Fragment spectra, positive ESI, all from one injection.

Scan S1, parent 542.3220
542.3227   999 C26H50NNaO7P+ precursor
483.2474   346
214.1104   15
182.0495   17
146.9815   23 C2H5NaO4P+
104.1072   423 C5H14NO+
86.0966   78 C5H12N+
81.0694   24 C6H9+
67.0546   18 C5H7+
60.0811   21 C3H10N+
Annotation?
Likely formula C26H50NO7P ([M+Na]+, ion C26H50NNaO7P+). Likely class: Glycerophospholipids. tR 17.9 min.

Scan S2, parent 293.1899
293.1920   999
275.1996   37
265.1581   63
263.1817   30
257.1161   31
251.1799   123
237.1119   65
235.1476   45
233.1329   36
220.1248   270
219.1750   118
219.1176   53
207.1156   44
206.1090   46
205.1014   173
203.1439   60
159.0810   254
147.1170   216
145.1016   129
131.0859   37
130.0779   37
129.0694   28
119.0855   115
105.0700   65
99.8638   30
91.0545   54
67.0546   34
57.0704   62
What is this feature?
Neutral losses: C2H4 to 265.1581, C2H2O to 251.1799. Ranked ion formulas (unconfirmed): C21H25O+ (score 0.88, explains 81%). If C21H25O+: fragments: 251.1799 C19H23+, 235.1476 C18H19+, 233.1329 C18H17+, 219.1176 C17H15+, 205.1014 C16H13+, 203.1439 C14H19O+, 159.0810 C11H11O+, 147.1170 C11H15+, 145.1016 C11H13+, 131.0859 C10H11+, 129.0694 C10H9+, 119.0855 C9H11+, 105.0700 C8H9+, 91.0545 C7H7+, 67.0546 C5H7+, 57.0704 C4H9+. tR 17.9 min.

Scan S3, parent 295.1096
295.1103   999 C16H20ClO3+ precursor
285.0833   62
277.2162   66
275.9490   67
266.0716   62 C14H15ClO3+•
265.0989   233 C15H18ClO2+
235.0889   128 C14H16ClO+
199.9583   58
199.1121   119 C14H15O+
189.0903   81
173.0968   320 C12H13O+
171.1158   62
160.0884   68 C11H12O+•
158.8142   60
145.1020   117 C11H13+
143.0855   145 C11H11+
132.0934   86 C10H12+•
128.0622   78 C10H8+•
117.0701   124 C9H9+
105.0701   105 C8H9+
91.0542   82 C7H7+
59.0103   50
53.9596   45
Identity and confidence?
Ion formula probably C16H20ClO3+. tR 18.1 min.

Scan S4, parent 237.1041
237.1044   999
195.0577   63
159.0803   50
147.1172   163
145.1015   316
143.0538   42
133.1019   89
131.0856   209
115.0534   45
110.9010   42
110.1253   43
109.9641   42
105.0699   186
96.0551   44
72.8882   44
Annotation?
Neutral losses: C3H6 to 195.0577. Ranked ion formulas (unconfirmed): C14H18ClO+ (score 0.69, explains 57%). If C14H18ClO+: main product ions: 195.0577 C11H12ClO+, 159.0803 C11H11O+, 147.1172 C11H15+, 145.1015 C11H13+, 133.1019 C10H13+, 131.0856 C10H11+, 105.0699 C8H9+. tR 18.1 min.

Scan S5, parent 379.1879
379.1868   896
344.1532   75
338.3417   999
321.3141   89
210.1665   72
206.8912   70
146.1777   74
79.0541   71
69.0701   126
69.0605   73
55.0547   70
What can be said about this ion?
Low-mass fragments fit 79.0541 C6H7+, 69.0701 C5H9+, 55.0547 C4H7+. tR 18.2 min.

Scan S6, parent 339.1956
339.1967   290 C22H27O3+ precursor
330.3091   55
322.3192   999
304.3084   382
277.9337   57
259.2699   60
255.2515   56
217.8846   61
178.0268   58
170.1544   68
161.0970   528 C11H13O+
143.0859   120 C11H11+
135.1163   57 C10H15+
131.0846   71
120.9170   55
119.0858   246 C9H11+
105.0701   132 C8H9+
98.1045   74
97.1014   206 C7H13+
95.0856   84 C7H11+
93.0701   98 C7H9+
91.0544   116 C7H7+
84.0890   82
83.0857   256 C6H11+
82.0731   61
81.0698   184 C6H9+
79.0545   104 C6H7+
72.0810   65
71.0857   106 C5H11+
70.0734   89
69.0701   453 C5H9+
67.0542   96 C5H7+
58.0737   85
57.0703   473 C4H9+
56.0581   60
55.0547   542 C4H7+
What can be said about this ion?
Ion formula probably C22H27O3+. Another ion of the same compound would help confirm this. tR 18.2 min.

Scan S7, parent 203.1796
203.1798   999 C15H23+ precursor
201.1639   59
200.1773   10
188.1572   11
175.1479   76 C13H19+
174.1398   12
173.1326   106 C13H17+
172.1255   18
170.9082   9
161.1323   54 C12H17+
159.1172   99 C12H15+
158.1094   12
157.1015   37
147.1171   410 C11H15+
146.1093   17
145.1014   124 C11H13+
143.0849   9
135.1170   14
133.1013   110 C10H13+
131.0859   20 C10H11+
129.0697   10
119.0857   121 C9H11+
117.0701   20 C9H9+
111.8583   9
105.0702   77 C8H9+
91.0543   17 C7H7+
69.0702   11
55.0546   19 C4H7+
What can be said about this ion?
[M+H-H2O]+ of C15H24O; best candidate, uncertain: 2,6-di-tert-butyl-4-methylphenol, Cc1cc(C(C)(C)C)c(O)c(C(C)(C)C)c1. tR 18.2 min.
Structure candidates for C15H24O [M+H-H2O]+, most likely first: 2,6-di-tert-butyl-4-methylphenol, Cc1cc(C(C)(C)C)c(O)c(C(C)(C)C)c1, p=57% | other, p=43%

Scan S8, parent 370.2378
370.2374   210 C23H32NO3+ precursor
338.2114   69 C22H28NO2+
321.1855   701 C22H25O2+
303.1747   999 C22H23O+
291.1753   50 C21H23O+
289.1587   65 C21H21O+
277.1590   901 C20H21O+
275.1449   47
273.1644   72 C21H21+
263.1434   69
261.1651   43 C20H21+
259.1472   184
247.1481   200
245.1332   71
244.1245   63
233.1328   414
232.1251   87
231.1173   349
230.1093   49
219.1166   393
218.1095   310
217.1012   87
205.1015   205
204.0936   83
Annotation?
Likely formula C23H28O3 ([M+NH4]+, ion C23H32NO3+). tR 18.3 min.

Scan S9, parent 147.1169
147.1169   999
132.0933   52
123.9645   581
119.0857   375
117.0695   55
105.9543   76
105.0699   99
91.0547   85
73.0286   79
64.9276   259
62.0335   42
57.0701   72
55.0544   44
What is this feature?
Composition C11H15+; not identified further. tR 18.3 min.

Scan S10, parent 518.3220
518.3219   999 C24H50NNaO7P+ precursor
459.2491   370 C21H41NaO7P+
356.9178   26
296.3669   25
181.9587   27
135.0208   20
104.1071   427 C5H14NO+
86.0965   98 C5H12N+
78.9966   24
59.0320   22
57.0703   31 C4H9+
55.0664   21
54.0546   25
What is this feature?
Probably LPC 16:0, C24H50NO7P, as [M+Na]+. tR 18.3 min.

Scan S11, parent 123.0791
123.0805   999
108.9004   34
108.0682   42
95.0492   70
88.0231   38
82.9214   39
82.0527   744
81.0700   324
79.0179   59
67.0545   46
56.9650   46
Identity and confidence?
Low-mass fragments fit 95.0492 C6H7O+, 81.0700 C6H9+, 79.0179 C5H3O+, 67.0545 C5H7+. tR 18.4 min.

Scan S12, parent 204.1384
204.1385   999 C13H18NO+ precursor
197.0874   10
189.1152   150 C12H15NO+•
188.1073   107 C12H14NO+
174.0913   45 C11H12NO+
What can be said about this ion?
Likely formula C13H17NO ([M+H]+, ion C13H18NO+). tR 18.4 min.

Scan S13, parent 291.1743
291.1741   238 C21H23O+ precursor
268.0584   36
247.1472   411
217.1017   63 C17H13+
205.9599   36
185.0537   38
185.0359   38
161.0965   540 C11H13O+
143.0858   999 C11H11+
131.0856   175 C10H11+
128.0622   203 C10H8+•
119.0855   407 C9H11+
105.0700   345 C8H9+
91.0544   190 C7H7+
Annotation?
Ion formula probably C21H23O+. tR 18.4 min.

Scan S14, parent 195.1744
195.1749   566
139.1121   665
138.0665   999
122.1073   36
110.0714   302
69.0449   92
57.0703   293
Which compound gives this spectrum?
Likely formula C13H22O ([M+H]+, ion C13H23O+). tR 18.4 min.

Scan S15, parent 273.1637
273.1640   999 C21H21+ precursor
243.1167   22
161.0996   16
155.0601   30
143.0857   678 C11H11+
141.0695   18
128.0622   351 C10H8+•
105.0695   47 C8H9+
Which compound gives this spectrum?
Composition C21H21+; not identified further. A better scan would help confirm this. tR 18.4 min.

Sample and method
Sample origin: Camellia sinensis
MS platform: Thermo Q-Exactive Focus
Treatment: Pu-erh tea
Material: dark tea leaves
Factory: China Tea (Yunnan) Tea Industry Co. Ltd Menghai Factory
Time: 1 years storage
Study: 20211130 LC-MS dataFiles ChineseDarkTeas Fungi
